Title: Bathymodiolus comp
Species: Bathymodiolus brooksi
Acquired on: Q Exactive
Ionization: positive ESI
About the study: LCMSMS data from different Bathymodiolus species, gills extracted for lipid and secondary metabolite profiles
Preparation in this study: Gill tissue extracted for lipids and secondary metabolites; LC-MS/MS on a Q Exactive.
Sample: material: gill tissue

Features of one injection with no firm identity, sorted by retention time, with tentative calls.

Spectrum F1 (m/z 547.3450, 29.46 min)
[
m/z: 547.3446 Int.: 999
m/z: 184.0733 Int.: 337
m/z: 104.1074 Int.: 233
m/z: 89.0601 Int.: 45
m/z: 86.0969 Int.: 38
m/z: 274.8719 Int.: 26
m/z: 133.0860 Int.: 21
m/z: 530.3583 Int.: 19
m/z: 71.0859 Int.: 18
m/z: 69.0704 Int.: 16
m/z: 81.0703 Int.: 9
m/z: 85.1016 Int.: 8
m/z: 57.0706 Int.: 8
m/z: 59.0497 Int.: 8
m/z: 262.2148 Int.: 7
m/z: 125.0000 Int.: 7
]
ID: Small ions: 133.0860 C6H13O3+, 104.1074 C5H14NO+, 89.0601 C4H9O2+, 86.0969 C5H12N+, 71.0859 C5H11+. Possible markers: 104.1074 (choline).

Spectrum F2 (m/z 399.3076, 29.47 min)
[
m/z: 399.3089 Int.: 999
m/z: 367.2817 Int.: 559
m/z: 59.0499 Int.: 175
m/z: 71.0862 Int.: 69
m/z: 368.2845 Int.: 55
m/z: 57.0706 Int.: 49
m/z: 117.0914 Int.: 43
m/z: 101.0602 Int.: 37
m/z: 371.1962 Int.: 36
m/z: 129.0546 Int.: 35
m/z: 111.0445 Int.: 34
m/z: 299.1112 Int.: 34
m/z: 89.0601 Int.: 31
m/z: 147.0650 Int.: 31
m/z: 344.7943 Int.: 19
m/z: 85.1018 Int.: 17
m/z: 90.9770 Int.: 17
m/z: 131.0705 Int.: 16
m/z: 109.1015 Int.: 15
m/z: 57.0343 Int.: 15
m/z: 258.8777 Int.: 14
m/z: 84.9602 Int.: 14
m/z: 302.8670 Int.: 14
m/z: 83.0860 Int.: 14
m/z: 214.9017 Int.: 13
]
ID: Best ion formula, uncertain: C21H44NaO5+.

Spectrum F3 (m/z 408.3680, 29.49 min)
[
m/z: 89.0602 Int.: 999
m/z: 133.0859 Int.: 407
m/z: 101.0601 Int.: 320 = C5H9O2+
m/z: 71.0861 Int.: 244 = C5H11+
m/z: 57.0707 Int.: 218 = C4H9+
m/z: 195.1226 Int.: 190 = C8H19O5+
m/z: 85.1017 Int.: 173 = C6H13+
m/z: 107.0707 Int.: 83 = C4H11O3+
m/z: 59.0498 Int.: 67 = C3H7O+
m/z: 177.1122 Int.: 53
m/z: 151.0964 Int.: 51 = C6H15O4+
m/z: 66.9431 Int.: 42
m/z: 80.0499 Int.: 40
m/z: 73.0653 Int.: 32
m/z: 97.1016 Int.: 31
m/z: 83.0861 Int.: 29
m/z: 186.9944 Int.: 28
m/z: 69.0704 Int.: 24
m/z: 383.2139 Int.: 23
m/z: 90.0635 Int.: 22
m/z: 391.3431 Int.: 21
]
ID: Likely formula C22H46O5 ([M+NH4]+, ion C22H50NO5+). Confidence 0.88.
Structure candidates for C22H46O5 [M+NH4]+, most likely first: 2-[2-[2-(2-tetradecoxyethoxy)ethoxy]ethoxy]ethanol, CCCCCCCCCCCCCCOCCOCCOCCOCCO (0.46) | other (0.54)
